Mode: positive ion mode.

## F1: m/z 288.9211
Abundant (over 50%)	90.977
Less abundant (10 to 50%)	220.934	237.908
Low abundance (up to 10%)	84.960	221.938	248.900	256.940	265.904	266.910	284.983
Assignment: Reads as inorganic or metal-containing ion. (p = 0.80). Observed at 1.8 min.

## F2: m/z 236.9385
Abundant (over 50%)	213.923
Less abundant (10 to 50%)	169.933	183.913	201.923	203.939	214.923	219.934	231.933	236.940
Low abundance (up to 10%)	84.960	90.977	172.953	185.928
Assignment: Reads as inorganic or metal-containing ion. (p = 0.80). Observed at 1.7 min.

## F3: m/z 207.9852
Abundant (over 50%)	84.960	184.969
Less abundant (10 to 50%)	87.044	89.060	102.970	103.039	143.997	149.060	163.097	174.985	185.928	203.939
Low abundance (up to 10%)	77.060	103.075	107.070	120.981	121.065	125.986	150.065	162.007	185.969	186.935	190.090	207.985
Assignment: Reads as inorganic or metal-containing ion. (p = 0.80). Observed at 1.7 min.

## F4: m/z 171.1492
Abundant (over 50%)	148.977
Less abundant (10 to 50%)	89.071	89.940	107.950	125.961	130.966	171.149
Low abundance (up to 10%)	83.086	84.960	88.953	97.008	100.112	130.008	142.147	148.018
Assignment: Ion formula probably C9H19N2O+. Much of the strong signal is not assigned to this ion. Observed at 1.7 min.

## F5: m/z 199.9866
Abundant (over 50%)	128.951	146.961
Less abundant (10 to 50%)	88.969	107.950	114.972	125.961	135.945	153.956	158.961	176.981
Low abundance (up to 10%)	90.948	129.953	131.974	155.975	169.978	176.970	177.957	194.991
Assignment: Reads as inorganic or metal-containing ion. (p = 0.80). Observed at 1.7 min.

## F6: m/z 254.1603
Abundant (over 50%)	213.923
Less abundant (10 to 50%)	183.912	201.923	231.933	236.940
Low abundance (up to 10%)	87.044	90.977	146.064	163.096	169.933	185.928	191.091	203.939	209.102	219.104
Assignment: Reads as inorganic or metal-containing ion. (p = 0.80). Observed at 1.7 min.

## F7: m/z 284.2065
Abundant (over 50%)	89.060 [C4H9O2+]	133.086 [C6H13O3+]	239.149 [C10H23O6+]
Less abundant (10 to 50%)	177.112	240.153
Low abundance (up to 10%)	90.063	134.089	151.097	195.123	220.907
Assignment: [M+NH4]+ of C12H26O6; best candidate, uncertain: 3,6,9,12,15-Pentaoxaheptadecan-1-ol, CCOCCOCCOCCOCCOCCO. Class: Organooxygen compounds. (p = 0.55). Observed at 1.7 min.
Ranked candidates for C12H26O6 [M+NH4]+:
  3,6,9,12,15-Pentaoxaheptadecan-1-ol, CCOCCOCCOCCOCCOCCO, p=55%
  other, p=45%

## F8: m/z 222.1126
Abundant (over 50%)	222.113 [C12H16NO3+ precursor]
Less abundant (10 to 50%)	91.054 [C7H7+]	119.049 [C8H7O+]	135.044 [C8H7O2+]	149.023 [C8H5O3+]	163.039 [C9H7O3+]	176.981	178.123 [C11H16NO+]	199.996
Low abundance (up to 10%)	90.977	117.054 [C5H9O3+]	118.041	120.053	136.047	164.043	177.054	179.126	194.991
Assignment: Ion formula probably C12H16NO3+. (p = 0.69). Observed at 1.7 min.

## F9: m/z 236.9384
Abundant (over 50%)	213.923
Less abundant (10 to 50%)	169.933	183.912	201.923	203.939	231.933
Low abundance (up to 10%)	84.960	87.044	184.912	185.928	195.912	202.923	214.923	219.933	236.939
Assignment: Reads as inorganic or metal-containing ion. (p = 0.80). Observed at 1.8 min.

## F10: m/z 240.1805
Abundant (over 50%)	89.060 [C4H9O2+]	195.123 [C8H19O5+]
Less abundant (10 to 50%)	133.086	196.126
Low abundance (up to 10%)	90.063	107.070 [C4H11O3+ from *OCCOCCO]	134.089	151.096 [C6H15O4+ from *OCCOCCOCCO]	177.112 [C8H17O4+]	194.944
Assignment: [M+NH4]+ of C10H22O5, probably 3,6,9,12-Tetraoxatetradecan-1-ol, CCOCCOCCOCCOCCO. Class: Organooxygen compounds. (p = 0.73). Observed at 1.7 min.
Ranked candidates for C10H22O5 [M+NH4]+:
  3,6,9,12-Tetraoxatetradecan-1-ol, CCOCCOCCOCCOCCO, p=73%
  other, p=27%

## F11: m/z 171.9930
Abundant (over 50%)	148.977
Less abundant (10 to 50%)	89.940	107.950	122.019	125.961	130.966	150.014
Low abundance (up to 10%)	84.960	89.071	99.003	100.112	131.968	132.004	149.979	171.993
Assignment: Reads as inorganic or metal-containing ion. (p = 0.80). Observed at 1.7 min.

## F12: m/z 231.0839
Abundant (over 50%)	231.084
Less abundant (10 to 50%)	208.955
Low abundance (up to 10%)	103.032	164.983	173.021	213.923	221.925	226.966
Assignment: Reads as inorganic or metal-containing ion. (p = 0.80). Observed at 1.7 min.

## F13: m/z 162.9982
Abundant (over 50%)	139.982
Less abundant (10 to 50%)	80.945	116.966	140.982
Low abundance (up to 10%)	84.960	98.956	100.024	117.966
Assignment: Reads as inorganic or metal-containing ion. (p = 0.80). Observed at 1.7 min.

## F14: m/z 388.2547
Abundant (over 50%)	89.060 [C4H9O2+ from *CCOCCO]	133.086 [C6H13O3+ from *CCOCCOCCO]
Less abundant (10 to 50%)	177.112 [C8H17O4+ from *CCOCCOCCOCCO]	340.822	371.228 [C16H35O9+]
Low abundance (up to 10%)	112.151	113.017	137.145	232.928	234.776	304.123
Assignment: [M+NH4]+ of C16H34O9, probably Octaethylene glycol, OCCOCCOCCOCCOCCOCCOCCOCCO. Class: Organooxygen compounds. (p = 0.88). Observed at 1.8 min.
Ranked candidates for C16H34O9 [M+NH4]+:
  Octaethylene glycol, OCCOCCOCCOCCOCCOCCOCCOCCO, p=88%
  other, p=12%

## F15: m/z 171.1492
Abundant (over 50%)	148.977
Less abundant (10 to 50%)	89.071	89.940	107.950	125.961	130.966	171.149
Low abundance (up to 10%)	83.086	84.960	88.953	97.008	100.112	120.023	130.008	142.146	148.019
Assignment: Ion formula probably C9H19N2O+. Much of the strong signal is not assigned to this ion. Observed at 1.7 min.

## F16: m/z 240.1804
Abundant (over 50%)	89.060 [C4H9O2+]	195.123 [C8H19O5+]
Less abundant (10 to 50%)	133.086	196.126
Low abundance (up to 10%)	90.063	107.070 [C4H11O3+ from *OCCOCCO]	134.089	151.097 [C6H15O4+ from *OCCOCCOCCO]	177.112 [C8H17O4+]
Assignment: [M+NH4]+ of C10H22O5, probably 3,6,9,12-Tetraoxatetradecan-1-ol, CCOCCOCCOCCOCCO. Class: Organooxygen compounds. (p = 0.73). Observed at 1.8 min.
Ranked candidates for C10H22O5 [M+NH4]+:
  3,6,9,12-Tetraoxatetradecan-1-ol, CCOCCOCCOCCOCCO, p=73%
  other, p=27%

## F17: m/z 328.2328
Abundant (over 50%)	89.060 [C4H9O2+]	133.086 [C6H13O3+]	283.175 [C12H27O7+]
Less abundant (10 to 50%)	177.112 [C8H17O4+]	284.178
Low abundance (up to 10%)	132.051	328.233 [C14H34NO7+ precursor]
Assignment: [M+NH4]+ of C14H30O7; best candidate, uncertain: CCOCCOCCOCCOCCOCCOCCO. Class: Organooxygen compounds. (p = 0.62). Observed at 1.7 min.
Ranked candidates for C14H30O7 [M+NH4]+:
  CCOCCOCCOCCOCCOCCOCCO, p=62%
  other, p=38%

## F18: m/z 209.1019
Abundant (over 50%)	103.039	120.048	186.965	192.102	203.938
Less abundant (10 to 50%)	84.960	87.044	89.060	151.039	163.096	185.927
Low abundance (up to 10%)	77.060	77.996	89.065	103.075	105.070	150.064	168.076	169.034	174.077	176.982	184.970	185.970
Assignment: Ion formula probably C8H17O6+. Much of the strong signal is not assigned to this ion. Observed at 1.7 min.

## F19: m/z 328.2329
Abundant (over 50%)	89.060 [C4H9O2+]	133.086 [C6H13O3+]	283.175 [C12H27O7+]
Less abundant (10 to 50%)	177.112 [C8H17O4+]	284.178
Low abundance (up to 10%)	108.102	134.089	263.905
Assignment: [M+NH4]+ of C14H30O7; best candidate, uncertain: CCOCCOCCOCCOCCOCCOCCO. Class: Organooxygen compounds. (p = 0.62). Observed at 1.8 min.
Ranked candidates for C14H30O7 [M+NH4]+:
  CCOCCOCCOCCOCCOCCOCCO, p=62%
  other, p=38%

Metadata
MS platform: Q Exactive
Run type: blank
Method: positive mode
Dataset: Marine DOM Hawaii K-Bay Survey
